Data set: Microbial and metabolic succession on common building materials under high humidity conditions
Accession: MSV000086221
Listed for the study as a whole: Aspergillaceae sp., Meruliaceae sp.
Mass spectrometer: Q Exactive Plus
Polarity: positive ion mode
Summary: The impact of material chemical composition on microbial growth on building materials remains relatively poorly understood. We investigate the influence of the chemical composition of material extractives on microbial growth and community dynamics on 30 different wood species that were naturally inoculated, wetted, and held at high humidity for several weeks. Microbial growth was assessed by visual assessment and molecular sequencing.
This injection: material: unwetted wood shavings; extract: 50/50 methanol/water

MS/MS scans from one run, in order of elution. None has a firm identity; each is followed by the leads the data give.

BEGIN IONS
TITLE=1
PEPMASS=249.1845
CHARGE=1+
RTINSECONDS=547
114.0910 2
117.0696 2
118.0776 22 C9H10+•
125.0233 11
133.0645 4
133.1010 4
137.0597 2
145.0650 1
150.0677 2
160.1244 6
161.0959 100 C11H13O+
162.0994 5
173.0605 1
176.1193 7
178.0456 2
180.0414 1
187.0034 1
187.0516 4
193.1229 1
196.0571 5
203.0692 2
231.0650 5
END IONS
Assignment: Likely formula C16H24O2 ([M+H]+, ion C16H25O2+). Confidence 0.75.

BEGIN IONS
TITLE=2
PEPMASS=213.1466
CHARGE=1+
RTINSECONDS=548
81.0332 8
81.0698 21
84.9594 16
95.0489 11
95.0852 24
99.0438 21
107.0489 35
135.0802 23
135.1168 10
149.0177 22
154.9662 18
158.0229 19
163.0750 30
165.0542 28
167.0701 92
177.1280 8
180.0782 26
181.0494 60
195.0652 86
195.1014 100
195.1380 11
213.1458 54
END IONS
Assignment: Ion formula probably C10H22NaO3+. Another ion of the same compound would help confirm this. Some main peaks are unassigned, so the spectrum may be mixed.

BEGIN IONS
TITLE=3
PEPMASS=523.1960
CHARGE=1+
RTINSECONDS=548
86.1174 5
137.0593 58 C8H9O2+
147.0442 43 C9H7O2+
151.0388 7 C8H7O3+
161.0595 37 C10H9O2+
167.0713 7
175.0751 7 C11H11O2+
177.0548 14 C10H9O3+
179.0701 100 C10H11O3+
181.0486 10 C9H9O4+
185.0593 6 C12H9O2+
191.8608 9
203.0698 51 C12H11O3+
209.0809 13 C11H13O4+
301.1423 8 C18H21O4+
310.1201 7
416.9037 7
END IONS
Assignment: Composition C29H31O9+; not identified further. This scan alone may not settle the call. Confidence 0.91.

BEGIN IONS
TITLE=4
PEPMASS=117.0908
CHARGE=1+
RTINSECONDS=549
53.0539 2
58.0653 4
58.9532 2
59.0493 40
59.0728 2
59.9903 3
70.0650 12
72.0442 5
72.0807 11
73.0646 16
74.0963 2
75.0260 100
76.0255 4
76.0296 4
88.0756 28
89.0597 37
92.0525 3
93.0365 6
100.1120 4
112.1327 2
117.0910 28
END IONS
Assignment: Neutral losses: C2H4 to 89.0597. By mass alone: 89.0597 C4H9O2+, 88.0756 C4H10NO+, 72.0807 C4H10N+, 70.0650 C4H8N+, 59.0493 C3H7O+. Commonly read as 89.0597 (polyethylene glycol unit), though other structures fit.

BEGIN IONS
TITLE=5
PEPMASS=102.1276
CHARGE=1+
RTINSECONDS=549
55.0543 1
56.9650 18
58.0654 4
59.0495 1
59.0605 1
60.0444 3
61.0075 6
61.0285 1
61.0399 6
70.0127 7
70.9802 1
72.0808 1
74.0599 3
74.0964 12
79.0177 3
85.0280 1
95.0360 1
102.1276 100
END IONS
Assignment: Composition C6H16N+; not identified further.

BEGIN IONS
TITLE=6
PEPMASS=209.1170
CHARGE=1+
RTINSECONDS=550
59.0494 51 C3H7O+
84.9596 98
91.0541 14 C7H7+
93.0698 14 C7H9+
106.0413 16 C7H6O+•
121.0647 67 C8H9O+
125.0597 23 C7H9O2+
125.9863 22
139.0753 15 C8H11O2+
149.0596 64 C9H9O2+
163.0754 14 C10H11O2+
166.0627 17 C9H10O3+•
167.0700 78 C9H11O3+
168.0779 23 C9H12O3+•
177.0546 52
177.0904 16 C11H13O2+
178.0984 37 C11H14O2+•
181.0858 69 C10H13O3+
191.0701 29
193.0492 69
194.0939 70 C11H14O3+•
209.1167 100 C12H17O3+ precursor
END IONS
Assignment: Composition C12H17O3+; not identified further. Confidence 0.95.

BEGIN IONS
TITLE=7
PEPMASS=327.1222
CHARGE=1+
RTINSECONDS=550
75.0261 35
98.9841 100
133.0285 11 C8H5O2+
137.0227 8 C7H5O3+
137.0597 38 C8H9O2+
149.0601 6 C9H9O2+
151.0392 47 C8H7O3+
151.0495 7
159.0804 6 C11H11O+
175.0751 12 C11H11O2+
177.0551 22 C10H9O3+
193.0496 10 C10H9O4+
203.0709 8 C12H11O3+
217.0490 9 C12H9O4+
249.0927 9
267.1024 36 C17H15O3+
283.0972 8 C17H15O4+
284.1037 12 C17H16O4+•
295.0935 8
299.1289 25 C18H19O4+
309.0730 7
327.1227 11 C19H19O5+ precursor
END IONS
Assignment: Ion formula probably C19H19O5+. Confidence 0.60.
Structure candidates for C19H18O5 [M+H]+, most likely first: COc1ccc2c(c1)OCC(=Cc1ccc(OC)c(OC)c1)C2=O, p=8%; COc1cc(-c2cc(C)c(-c3ccc(O)c(OC)c3)o2)ccc1O, p=6%; COc1ccc2c(c1)C(=O)CC(c1ccc3c(c1)OCCCO3)O2, p=5%; not listed, p=81%

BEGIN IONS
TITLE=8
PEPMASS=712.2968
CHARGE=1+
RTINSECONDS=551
135.0437 3
137.0596 48 C8H9O2+
149.0596 6 C9H9O2+
167.0704 6 C9H11O3+
183.0804 2
211.0750 4 C14H11O2+
221.0594 6 C15H9O2+
239.0696 2
253.0861 3
265.0857 3
271.0962 100 C16H15O4+
272.0997 8
273.1115 2
277.0869 3
283.0964 3
285.1126 8 C17H17O4+
297.1117 18 C18H17O4+
298.1155 2
299.1274 2
309.1118 7 C19H17O4+
310.1186 2
327.1223 13 C19H19O5+
END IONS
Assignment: Likely formula C37H42O13 ([M+NH4]+, ion C37H46NO13+). Confidence 0.81.

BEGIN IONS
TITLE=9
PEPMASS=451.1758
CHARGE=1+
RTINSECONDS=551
55.9952 3
70.0637 4
107.0491 5 C7H7O+
137.0597 100 C8H9O2+
153.0548 5 C8H9O3+
161.0601 8 C10H9O2+
167.0706 16 C9H11O3+
179.0701 4
181.0497 4 C9H9O4+
191.0695 4 C11H11O3+
207.1021 14 C12H15O3+
223.0604 16 C11H11O5+
253.0870 7 C16H13O3+
265.1180 4
285.1128 6 C17H17O4+
429.9548 4
448.1777 4
END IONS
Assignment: Likely formula C26H26O7 ([M+H]+, ion C26H27O7+). This scan alone may not settle the call. Confidence 0.76.
Structure candidates for C26H26O7 [M+H]+, most likely first: COc1cc(C2Oc3cc(OCCO)c4c(c3CC2O)CCc2cc(O)ccc2-4)ccc1O, p=40%; not listed, p=60%

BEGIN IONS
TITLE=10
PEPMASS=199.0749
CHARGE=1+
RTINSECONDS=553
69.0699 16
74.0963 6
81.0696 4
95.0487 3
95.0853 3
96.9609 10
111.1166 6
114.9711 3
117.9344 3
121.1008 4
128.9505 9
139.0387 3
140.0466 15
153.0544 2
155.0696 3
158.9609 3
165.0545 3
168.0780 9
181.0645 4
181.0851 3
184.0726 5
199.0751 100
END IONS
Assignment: Neutral losses: H2O to 181.0645. By mass alone: 121.1008 C9H13+, 74.0963 C4H12N+, 69.0699 C5H9+.

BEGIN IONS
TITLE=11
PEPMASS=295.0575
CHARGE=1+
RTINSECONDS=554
74.0962 2
105.0181 2
111.0076 3
115.0388 22 C5H7O3+
129.0181 21 C5H5O4+
149.0234 11 C8H5O3+
157.0493 100 C7H9O4+
158.0529 11
171.1403 2
199.0749 41 C13H11O2+
204.0439 2
227.0692 26 C14H11O3+
229.7375 2
255.0651 16 C15H11O4+
273.8555 3
295.0557 3 C15H12NaO5+ precursor
END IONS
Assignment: Ion formula probably C15H12NaO5+. Confidence 0.64.

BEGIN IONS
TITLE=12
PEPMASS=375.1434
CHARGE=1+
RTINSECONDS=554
55.0181 4
91.0538 3
105.0697 4 C8H9+
107.0490 3
119.0490 9 C8H7O+
133.0645 9 C9H9O+
137.0595 23 C8H9O2+
147.0438 58 C9H7O2+
148.0474 3
151.0753 4
153.0544 3
161.0595 39 C10H9O2+
162.0647 3
163.0750 6 C10H11O2+
167.0700 8 C9H11O3+
177.0542 3
179.0700 100 C10H11O3+
180.0733 6
203.0701 4
215.0699 2
283.0957 3
307.0970 3
END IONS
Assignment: Likely formula C20H22O7 ([M+H]+, ion C20H23O7+). Confidence 0.81.

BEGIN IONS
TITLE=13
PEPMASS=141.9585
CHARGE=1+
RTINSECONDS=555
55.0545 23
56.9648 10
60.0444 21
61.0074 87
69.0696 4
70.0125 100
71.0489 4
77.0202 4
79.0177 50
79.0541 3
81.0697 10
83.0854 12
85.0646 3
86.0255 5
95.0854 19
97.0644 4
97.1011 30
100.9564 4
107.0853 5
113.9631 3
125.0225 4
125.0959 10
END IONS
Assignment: No annotation.

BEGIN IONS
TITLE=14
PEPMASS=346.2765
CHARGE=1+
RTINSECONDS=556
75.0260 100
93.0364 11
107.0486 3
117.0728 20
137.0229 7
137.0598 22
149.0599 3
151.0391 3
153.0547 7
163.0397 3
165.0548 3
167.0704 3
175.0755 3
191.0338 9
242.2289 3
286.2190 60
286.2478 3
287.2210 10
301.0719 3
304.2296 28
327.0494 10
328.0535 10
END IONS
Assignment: Neutral losses: C3H6 to 304.2296. Tentative formulas, best first: C19H40NO2S+ (58% of fragment height).

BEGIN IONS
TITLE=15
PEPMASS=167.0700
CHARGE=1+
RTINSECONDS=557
59.0493 3
73.0647 8
79.0541 1
84.9596 10
107.0491 1
107.0855 1
108.0569 3
109.0648 2
111.0205 2
121.0646 5 C8H9O+
121.1008 1
124.0518 11 C7H8O2+•
124.9564 1
125.0600 1
126.9721 1
137.0594 1
139.0752 100 C8H11O2+
140.0786 7
149.0232 2
149.0596 8 C9H9O2+
167.0701 37 C9H11O3+ precursor
END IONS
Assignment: Composition C9H11O3+; not identified further. This scan alone may not settle the call. Confidence 0.97.

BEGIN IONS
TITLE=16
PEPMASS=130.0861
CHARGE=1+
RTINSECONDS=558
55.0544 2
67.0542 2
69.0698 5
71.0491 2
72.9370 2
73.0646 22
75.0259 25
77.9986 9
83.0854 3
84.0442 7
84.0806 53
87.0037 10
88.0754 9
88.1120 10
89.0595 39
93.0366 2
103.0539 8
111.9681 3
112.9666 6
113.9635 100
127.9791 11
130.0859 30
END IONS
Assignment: Composition C6H12NO2+; not identified further.

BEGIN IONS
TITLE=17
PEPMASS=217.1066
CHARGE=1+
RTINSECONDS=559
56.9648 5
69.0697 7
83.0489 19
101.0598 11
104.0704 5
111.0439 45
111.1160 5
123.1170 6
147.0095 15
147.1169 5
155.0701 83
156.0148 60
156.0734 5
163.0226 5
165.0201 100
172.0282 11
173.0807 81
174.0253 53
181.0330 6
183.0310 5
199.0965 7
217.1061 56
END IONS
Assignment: Ion formula probably C9H14N4NaO+.

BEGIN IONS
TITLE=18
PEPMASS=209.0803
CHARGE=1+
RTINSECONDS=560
55.0180 29 C3H3O+
91.0539 7 C7H7+ benzyl/tropylium
93.0697 9 C7H9+
103.0539 18 C8H7+
107.0489 8 C7H7O+
117.0332 10 C8H5O+
121.0645 35 C8H9O+
131.0489 25 C9H7O+
145.0281 45 C9H5O2+
147.0434 7 C9H7O2+ coumaroyl acylium
149.0594 56 C9H9O2+
153.0541 13 C8H9O3+ (*c1cc(OC)c(O)c(OC)c1)
163.0750 10 C10H11O2+
176.0818 16
177.0542 94 C10H9O3+ feruloyl acylium
177.0861 100
178.0583 7
178.0879 16
181.0853 17 C10H13O3+
191.0698 61 C11H11O3+
193.0813 9
209.0804 53 C11H13O4+ precursor
END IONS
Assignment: [M+H]+ of C11H12O4, probably Sinapaldehyde, COc1cc(C=CC=O)cc(OC)c1O. Confidence 0.75.
Structure candidates for C11H12O4 [M+H]+, most likely first: Sinapaldehyde, COc1cc(C=CC=O)cc(OC)c1O, p=75%; not listed, p=25%

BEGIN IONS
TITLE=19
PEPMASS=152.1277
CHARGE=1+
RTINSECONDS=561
59.0492 5 C3H7O+
65.0386 2
73.0646 100 C4H9O+
74.0679 5
78.9987 1
89.0595 57 C4H9O2+
90.0627 2
93.0332 4
93.0698 6
95.0489 2
97.0644 1
107.0853 4
111.0437 4
111.9679 3
115.9640 3
117.0907 19 C6H13O2+
123.0438 26
125.0595 10
135.1012 43 C6H15O3+
136.1046 2
END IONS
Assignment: Tentatively 2-(2-Ethoxyethoxy)ethanol, CCOCCOCCO (C6H14O3, [M+NH4]+). Likely class: Organooxygen compounds. Confidence 0.53.
Structure candidates for C6H14O3 [M+NH4]+, most likely first: 2-(2-Ethoxyethoxy)ethanol, CCOCCOCCO, p=53%; not listed, p=47%

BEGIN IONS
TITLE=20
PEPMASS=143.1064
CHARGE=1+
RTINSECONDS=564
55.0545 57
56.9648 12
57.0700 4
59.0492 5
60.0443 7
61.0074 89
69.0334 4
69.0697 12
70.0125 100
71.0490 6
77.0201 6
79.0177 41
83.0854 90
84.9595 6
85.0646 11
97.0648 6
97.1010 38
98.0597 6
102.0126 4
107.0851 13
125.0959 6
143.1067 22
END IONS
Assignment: Likely formula C8H14O2 ([M+H]+, ion C8H15O2+).

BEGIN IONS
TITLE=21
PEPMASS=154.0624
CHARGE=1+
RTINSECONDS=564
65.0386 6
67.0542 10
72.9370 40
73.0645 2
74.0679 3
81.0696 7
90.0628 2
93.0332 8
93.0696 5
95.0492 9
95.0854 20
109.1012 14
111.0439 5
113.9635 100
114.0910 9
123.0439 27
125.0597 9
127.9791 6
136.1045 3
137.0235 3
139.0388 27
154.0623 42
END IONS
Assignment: By mass alone: 93.0696 C7H9+, 81.0696 C6H9+, 65.0386 C5H5+.

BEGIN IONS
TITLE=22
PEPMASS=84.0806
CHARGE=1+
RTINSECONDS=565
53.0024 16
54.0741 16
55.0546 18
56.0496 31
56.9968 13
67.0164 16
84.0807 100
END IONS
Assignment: Composition C5H10N+; not identified further.
